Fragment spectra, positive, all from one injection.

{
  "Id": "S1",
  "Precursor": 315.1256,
  "peaks": {"105.034": [0.366, "C7H5O+"],"149.061": [1.000, "C9H9O2+"],"150.064": 0.102}
}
Likely Diethylene glycol dibenzoate, O=C(OCCOCCOC(=O)c1ccccc1)c1ccccc1 or a close isomer (C18H18O5, [M+H]+). Estimated probability 0.89. Retention 136 s.
Possible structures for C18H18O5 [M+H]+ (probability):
- Diethylene glycol dibenzoate, O=C(OCCOCCOC(=O)c1ccccc1)c1ccccc1 (0.48)
- not listed (0.52)

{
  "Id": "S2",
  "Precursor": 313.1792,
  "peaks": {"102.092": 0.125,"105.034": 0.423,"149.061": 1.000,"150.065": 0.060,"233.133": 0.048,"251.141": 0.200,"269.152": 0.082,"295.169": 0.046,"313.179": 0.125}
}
Ranked ion formulas (unconfirmed): C15H25N2O5+ (score 0.14, explains 100%). Retention 143 s.

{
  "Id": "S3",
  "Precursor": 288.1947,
  "peaks": {"69.071": [0.061, "C5H9+"],"72.082": [0.064, "C4H10N+"],"86.098": [1.000, "C5H12N+"],"87.098": 0.057,"105.034": [0.064, "C7H5O+"],"118.088": [0.190, "C5H12NO2+"],"129.105": [0.255, "C6H13N2O+"],"175.111": 0.165,"179.006": 0.052,"197.015": 0.050,"215.022": 0.049,"219.056": 0.094,"285.062": 0.051}
}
Tentatively Ile-Gly-Val, CCC(C)C(N)C(=O)NCC(=O)NC(C(=O)O)C(C)C or a related isomer (C13H25N3O4, [M+H]+). Estimated probability 0.54. Retention 146 s.
Possible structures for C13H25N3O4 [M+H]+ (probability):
- Ile-Gly-Val, CCC(C)C(N)C(=O)NCC(=O)NC(C(=O)O)C(C)C (0.54)
- Leu-Gly-Val, CC(C)CC(N)C(=O)NCC(=O)NC(C(=O)O)C(C)C (0.06)
- not listed (0.40)

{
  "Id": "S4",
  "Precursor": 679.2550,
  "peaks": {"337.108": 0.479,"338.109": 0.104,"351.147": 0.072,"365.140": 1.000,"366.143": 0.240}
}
Ranked ion formulas (unconfirmed): C40H39O10+ (score 0.22, explains 97%). Retention 148 s.

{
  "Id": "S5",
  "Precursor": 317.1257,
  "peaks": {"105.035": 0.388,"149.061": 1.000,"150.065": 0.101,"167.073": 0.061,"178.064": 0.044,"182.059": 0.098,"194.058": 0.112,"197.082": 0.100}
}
Tentatively Diethylene glycol dibenzoate, O=C(OCCOCCOC(=O)c1ccccc1)c1ccccc1 (C18H18O5, [M+H]+). The selected precursor is its M+2 isotope peak. Estimated probability 0.59. Retention 152 s.

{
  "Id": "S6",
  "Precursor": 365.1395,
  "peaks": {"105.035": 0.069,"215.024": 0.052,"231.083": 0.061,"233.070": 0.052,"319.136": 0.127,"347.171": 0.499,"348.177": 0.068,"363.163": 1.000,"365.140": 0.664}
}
Ion formula C20H22NaO5+; adduct and structure open. Another ion of the same compound would help confirm this. Some main peaks are unassigned, so the spectrum may be mixed. Retention 154 s.

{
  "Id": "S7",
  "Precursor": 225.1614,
  "peaks": {"82.053": 0.094,"95.060": [0.052, "C5H7N2+"],"105.037": 0.046,"105.071": [0.040, "C8H9+"],"125.108": [1.000, "C7H13N2+"],"126.111": 0.104,"225.162": [0.501, "C12H21N2O2+ precursor"]}
}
C12H21N2O2+; most likely C12H20N2O2 as [M+H]+. No structure assigned. Estimated probability 0.86. Retention 154 s.

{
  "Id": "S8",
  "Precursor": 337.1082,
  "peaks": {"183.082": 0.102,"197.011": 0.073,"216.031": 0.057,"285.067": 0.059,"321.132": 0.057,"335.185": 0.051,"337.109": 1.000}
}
Tentative composition C18H18NaO5+. This scan alone may not settle the call. Retention 156 s.

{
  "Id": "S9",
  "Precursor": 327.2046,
  "peaks": {"87.043": [0.060, "C4H7O2+"],"89.061": [1.000, "C4H9O2+"],"90.063": 0.042,"105.035": [0.060, "C7H5O+"],"123.044": [0.040, "C7H7O2+"],"133.088": [0.470, "C6H13O3+"],"134.090": 0.042,"159.001": 0.040,"177.053": 0.045,"177.114": [0.114, "C8H17O4+"],"181.056": 0.041,"325.164": 0.120,"325.200": 0.050}
}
[M+H]+ of C14H30O8, probably heptaethylene glycol, OCCOCCOCCOCCOCCOCCOCCO. This scan alone may not settle the call. Estimated probability 0.85. Retention 157 s.
Possible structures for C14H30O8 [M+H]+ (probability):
- heptaethylene glycol, OCCOCCOCCOCCOCCOCCOCCO (0.85)
- not listed (0.15)

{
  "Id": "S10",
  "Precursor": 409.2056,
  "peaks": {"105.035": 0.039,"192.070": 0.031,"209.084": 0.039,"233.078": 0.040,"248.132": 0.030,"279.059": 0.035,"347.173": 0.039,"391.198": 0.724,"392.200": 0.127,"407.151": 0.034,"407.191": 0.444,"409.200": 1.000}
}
Ranked ion formulas (unconfirmed): C23H26FN4O2+ (score 0.64, explains 95%); C20H27F2N4O3+ (score 0.13, explains 95%). Top candidate: [M+H]+ of C23H25FN4O2. Assuming C23H26FN4O2+: fragments: 391.198 C23H24FN4O+, 347.173 C21H20FN4+, 279.059 C16H8FN2O2+, 233.078 C17H10F+. Neutral losses: H2O to 391.198. Retention 163 s.

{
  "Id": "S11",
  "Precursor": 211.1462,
  "peaks": {"70.066": [0.256, "C4H8N+"],"77.041": 0.103,"86.098": [0.202, "C5H12N+"],"92.050": [0.078, "C6H6N+"],"94.066": [0.338, "C6H8N+"],"95.050": [0.195, "C6H7O+"],"95.070": 0.059,"98.061": [0.263, "C5H8NO+"],"105.035": [0.756, "C7H5O+"],"106.041": 0.074,"112.030": 0.045,"114.093": [0.080, "C6H12NO+"],"119.062": 1.000,"120.065": 0.121,"138.128": [0.312, "C9H16N+"],"149.061": 0.418,"153.067": [0.127, "C7H9N2O2+"],"154.075": 0.840,"155.082": [0.134, "C7H11N2O2+"],"155.155": [0.159, "C9H19N2+"],"156.158": 0.040,"167.154": [0.052, "C10H19N2+"],"183.152": [0.250, "C10H19N2O+"],"195.093": 0.582,"196.096": 0.070,"211.147": [0.257, "C11H19N2O2+ precursor"]}
}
Ion formula C11H19N2O2+; adduct and structure open. This scan alone may not settle the call. Estimated probability 0.94. Retention 167 s.

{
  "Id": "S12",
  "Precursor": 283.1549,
  "peaks": {"105.034": [0.098, "C7H5O+"],"111.084": 0.048,"124.088": 0.078,"125.074": 0.045,"125.108": 0.048,"137.100": 0.053,"144.068": 0.102,"145.102": [0.061, "C11H13+"],"147.121": 0.046,"169.101": [0.048, "C13H13+"],"172.063": 0.129,"189.094": [0.045, "C12H13O2+"],"207.106": 0.054,"215.022": 0.047,"239.137": 0.069,"247.141": 0.065,"265.144": [0.600, "C15H21O4+"],"266.151": 0.113,"281.139": 0.175,"283.155": [1.000, "C15H23O5+ precursor"]}
}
Tentative composition C15H23O5+. This scan alone may not settle the call. Estimated probability 0.69. Retention 167 s.

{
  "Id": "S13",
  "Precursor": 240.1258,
  "peaks": {"111.033": 0.111,"126.056": [1.000, "C6H8NO2+"],"127.060": 0.076,"240.125": [0.307, "C12H18NO4+ precursor"]}
}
C12H18NO4+; most likely C12H17NO4 as [M+H]+. No structure assigned. Estimated probability 0.74. Retention 168 s.

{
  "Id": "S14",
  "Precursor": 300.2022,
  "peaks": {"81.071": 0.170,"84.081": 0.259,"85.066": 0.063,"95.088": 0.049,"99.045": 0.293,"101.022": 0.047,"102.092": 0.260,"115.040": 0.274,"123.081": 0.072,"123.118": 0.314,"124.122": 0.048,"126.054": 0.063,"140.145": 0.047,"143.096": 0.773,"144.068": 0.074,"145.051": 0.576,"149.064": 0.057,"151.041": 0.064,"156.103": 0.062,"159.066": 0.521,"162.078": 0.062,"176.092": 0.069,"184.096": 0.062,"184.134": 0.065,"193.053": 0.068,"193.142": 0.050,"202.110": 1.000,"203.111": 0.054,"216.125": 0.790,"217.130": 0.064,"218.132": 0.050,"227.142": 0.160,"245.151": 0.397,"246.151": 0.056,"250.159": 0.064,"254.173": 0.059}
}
By mass alone: 84.081 C5H10N+, 81.071 C6H9+. Retention 172 s.

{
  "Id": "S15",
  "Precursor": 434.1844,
  "peaks": {"123.045": [0.175, "C7H7O2+"],"139.040": [0.136, "C7H7O3+"],"147.046": [0.102, "C9H7O2+"],"151.041": [0.954, "C8H7O3+"],"152.044": 0.091,"163.039": [0.044, "C9H7O3+"],"165.057": [0.126, "C9H9O3+"],"181.052": [0.114, "C9H9O4+"],"193.052": [0.059, "C10H9O4+"],"207.067": [0.062, "C11H11O4+"],"285.079": [0.087, "C16H13O5+"],"303.089": [1.000, "C16H15O6+"],"304.094": 0.155}
}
Tentative composition C22H28NO8+. Estimated probability 0.66. Retention 175 s.

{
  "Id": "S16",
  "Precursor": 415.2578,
  "peaks": {"87.045": [0.047, "C4H7O2+"],"89.061": [1.000, "C4H9O2+"],"90.063": 0.055,"133.087": [0.892, "C6H13O3+"],"134.091": 0.060,"177.114": [0.192, "C8H17O4+"],"202.111": 0.051,"231.054": 0.044,"239.130": 0.246,"241.106": 0.040,"249.067": 0.071}
}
[M+H]+ of C18H38O10, probably Nonaethylene glycol, OCCOCCOCCOCCOCCOCCOCCOCCOCCO. Estimated probability 0.78. Retention 179 s.
Possible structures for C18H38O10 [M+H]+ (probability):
- Nonaethylene glycol, OCCOCCOCCOCCOCCOCCOCCOCCOCCO (0.78)
- not listed (0.22)

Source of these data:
Organism: Homo sapiens
Mass spectrometer: maXis
Preparation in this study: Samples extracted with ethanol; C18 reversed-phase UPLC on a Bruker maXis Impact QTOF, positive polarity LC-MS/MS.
Run details: clinical group: healthy late preterm infant; material: oral cavity swab; method: C18 RP-UPLC maXis Impact positive mode
